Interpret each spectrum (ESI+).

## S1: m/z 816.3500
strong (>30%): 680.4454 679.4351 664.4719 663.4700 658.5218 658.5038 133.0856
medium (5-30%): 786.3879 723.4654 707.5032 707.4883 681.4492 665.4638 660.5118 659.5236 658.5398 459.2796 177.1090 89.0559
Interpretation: Fragments with one fitting formula: 133.0856 C6H13O3+. Often a marker: 133.0856 (polyethylene glycol unit); isomers are possible. RT = 21.3 min

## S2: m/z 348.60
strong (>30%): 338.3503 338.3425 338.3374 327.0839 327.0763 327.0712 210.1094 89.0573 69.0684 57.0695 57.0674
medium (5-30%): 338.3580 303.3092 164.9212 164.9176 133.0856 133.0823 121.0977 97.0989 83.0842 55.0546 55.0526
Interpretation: Fragments with one fitting formula: 133.0856 C6H13O3+, 121.0977 C4H13N2O2+, 57.0695 C4H9+, 55.0546 C4H7+. Often a marker: 133.0856 (polyethylene glycol unit); isomers are possible. RT = 21.3 min

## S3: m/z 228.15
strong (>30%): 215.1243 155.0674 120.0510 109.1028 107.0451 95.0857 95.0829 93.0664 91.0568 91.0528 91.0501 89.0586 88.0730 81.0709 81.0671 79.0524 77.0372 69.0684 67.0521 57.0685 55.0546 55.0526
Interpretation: Fragments with one fitting formula: 95.0857 C7H11+, 55.0546 C4H7+. RT = 21.4 min

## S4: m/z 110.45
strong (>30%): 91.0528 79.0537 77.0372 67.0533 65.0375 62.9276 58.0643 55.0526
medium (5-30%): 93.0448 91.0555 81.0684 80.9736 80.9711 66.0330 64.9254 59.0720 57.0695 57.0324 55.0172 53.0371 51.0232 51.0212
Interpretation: Not annotated. RT = 21.4 min

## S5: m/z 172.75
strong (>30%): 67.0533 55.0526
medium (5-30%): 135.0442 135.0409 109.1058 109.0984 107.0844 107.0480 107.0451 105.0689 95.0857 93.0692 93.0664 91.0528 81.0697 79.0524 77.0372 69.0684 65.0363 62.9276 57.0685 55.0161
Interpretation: No annotation. RT = 21.3 min

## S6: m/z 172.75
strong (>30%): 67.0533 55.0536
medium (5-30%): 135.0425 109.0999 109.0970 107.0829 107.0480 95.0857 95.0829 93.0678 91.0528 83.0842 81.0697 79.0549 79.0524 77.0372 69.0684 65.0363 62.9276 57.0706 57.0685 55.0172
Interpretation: Unassigned. RT = 21.3 min

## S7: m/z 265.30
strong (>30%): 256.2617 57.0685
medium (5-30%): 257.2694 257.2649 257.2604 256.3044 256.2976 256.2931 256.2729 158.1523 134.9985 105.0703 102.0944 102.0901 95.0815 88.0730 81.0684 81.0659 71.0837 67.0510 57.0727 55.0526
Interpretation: No annotation. RT = 21.4 min

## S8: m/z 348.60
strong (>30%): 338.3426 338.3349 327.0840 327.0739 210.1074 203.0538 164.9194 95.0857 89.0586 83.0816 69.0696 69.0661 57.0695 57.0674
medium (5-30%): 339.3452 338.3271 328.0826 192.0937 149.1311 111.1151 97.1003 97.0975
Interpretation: Fragments with one fitting formula: 95.0857 C7H11+, 69.0696 C5H9+, 57.0695 C4H9+. RT = 21.3 min

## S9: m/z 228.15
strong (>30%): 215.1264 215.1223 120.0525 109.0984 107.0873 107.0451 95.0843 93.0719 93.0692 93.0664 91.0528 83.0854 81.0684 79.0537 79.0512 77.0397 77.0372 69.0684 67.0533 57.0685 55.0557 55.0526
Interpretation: Fragments with one fitting formula: 83.0854 C6H11+. RT = 21.3 min

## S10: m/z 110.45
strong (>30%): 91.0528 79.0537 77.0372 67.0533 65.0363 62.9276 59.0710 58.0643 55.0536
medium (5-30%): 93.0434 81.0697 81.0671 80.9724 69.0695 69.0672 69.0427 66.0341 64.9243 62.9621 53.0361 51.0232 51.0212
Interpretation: Not annotated. RT = 21.4 min

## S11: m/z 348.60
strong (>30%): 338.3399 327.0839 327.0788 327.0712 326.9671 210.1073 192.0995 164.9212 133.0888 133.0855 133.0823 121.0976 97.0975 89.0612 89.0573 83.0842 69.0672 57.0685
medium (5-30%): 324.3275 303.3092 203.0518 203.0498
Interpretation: Fragments with one fitting formula: 121.0976 C4H13N2O2+. RT = 21.4 min

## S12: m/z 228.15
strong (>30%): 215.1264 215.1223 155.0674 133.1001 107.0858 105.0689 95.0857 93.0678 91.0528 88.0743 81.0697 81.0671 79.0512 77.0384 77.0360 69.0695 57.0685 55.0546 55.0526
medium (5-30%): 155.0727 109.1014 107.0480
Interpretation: Fragments with one fitting formula: 109.1014 C8H13+, 107.0858 C8H11+, 95.0857 C7H11+, 81.0697 C6H9+, 77.0384 C6H5+, 69.0695 C5H9+, 55.0546 C4H7+. RT = 21.3 min

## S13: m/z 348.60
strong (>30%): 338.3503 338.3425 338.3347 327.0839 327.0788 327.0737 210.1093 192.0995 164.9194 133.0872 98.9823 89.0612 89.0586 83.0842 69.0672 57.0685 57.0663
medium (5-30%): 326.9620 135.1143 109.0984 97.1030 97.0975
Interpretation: Unassigned. RT = 21.4 min

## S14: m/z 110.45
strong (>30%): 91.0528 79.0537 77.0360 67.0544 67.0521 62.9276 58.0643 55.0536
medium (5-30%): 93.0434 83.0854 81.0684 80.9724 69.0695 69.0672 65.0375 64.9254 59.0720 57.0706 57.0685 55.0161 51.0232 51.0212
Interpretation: No confident match or formula. RT = 21.3 min

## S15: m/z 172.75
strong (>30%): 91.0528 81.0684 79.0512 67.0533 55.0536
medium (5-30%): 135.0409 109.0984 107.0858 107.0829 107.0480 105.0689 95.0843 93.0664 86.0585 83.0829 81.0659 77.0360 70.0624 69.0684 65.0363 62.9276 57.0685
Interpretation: No confident match or formula. RT = 21.4 min

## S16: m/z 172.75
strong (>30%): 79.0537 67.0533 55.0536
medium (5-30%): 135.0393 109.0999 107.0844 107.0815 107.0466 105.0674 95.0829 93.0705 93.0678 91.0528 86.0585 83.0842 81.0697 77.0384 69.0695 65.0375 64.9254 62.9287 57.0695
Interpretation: Unassigned. RT = 21.4 min

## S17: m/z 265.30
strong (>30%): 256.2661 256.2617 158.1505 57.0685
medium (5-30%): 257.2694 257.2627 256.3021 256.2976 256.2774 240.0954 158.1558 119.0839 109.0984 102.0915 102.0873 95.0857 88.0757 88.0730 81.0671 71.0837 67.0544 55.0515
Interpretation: No annotation. RT = 21.4 min

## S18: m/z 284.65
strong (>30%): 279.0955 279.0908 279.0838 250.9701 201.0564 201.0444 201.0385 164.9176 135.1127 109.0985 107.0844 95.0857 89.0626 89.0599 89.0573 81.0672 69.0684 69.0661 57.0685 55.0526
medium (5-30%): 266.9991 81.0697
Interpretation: Fragments with one fitting formula: 81.0697 C6H9+. RT = 21.3 min

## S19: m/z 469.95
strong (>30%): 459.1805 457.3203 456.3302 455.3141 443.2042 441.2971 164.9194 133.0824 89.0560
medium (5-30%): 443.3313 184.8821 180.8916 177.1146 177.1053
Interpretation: No annotation. RT = 21.3 min

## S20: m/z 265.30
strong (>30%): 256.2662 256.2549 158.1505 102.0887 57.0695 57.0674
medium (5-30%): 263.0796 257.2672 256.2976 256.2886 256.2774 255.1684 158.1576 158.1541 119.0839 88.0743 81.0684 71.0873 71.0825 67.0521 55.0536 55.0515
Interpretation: Fragments with one fitting formula: 57.0695 C4H9+. RT = 21.3 min

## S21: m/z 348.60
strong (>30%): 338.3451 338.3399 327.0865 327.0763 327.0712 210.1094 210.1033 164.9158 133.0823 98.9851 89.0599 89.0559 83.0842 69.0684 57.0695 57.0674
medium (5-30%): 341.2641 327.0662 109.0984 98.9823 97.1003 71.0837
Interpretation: Fragments with one fitting formula: 89.0599 C4H9O2+, 57.0695 C4H9+. Often a marker: 89.0599 (polyethylene glycol unit); isomers are possible. RT = 21.3 min

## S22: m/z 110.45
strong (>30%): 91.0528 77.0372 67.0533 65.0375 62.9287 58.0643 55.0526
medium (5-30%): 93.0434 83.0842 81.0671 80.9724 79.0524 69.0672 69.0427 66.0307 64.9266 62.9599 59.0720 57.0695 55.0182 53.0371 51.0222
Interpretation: Unassigned. RT = 21.3 min

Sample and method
Study organism: Water
Material: drinking water passive sampler extract
Method: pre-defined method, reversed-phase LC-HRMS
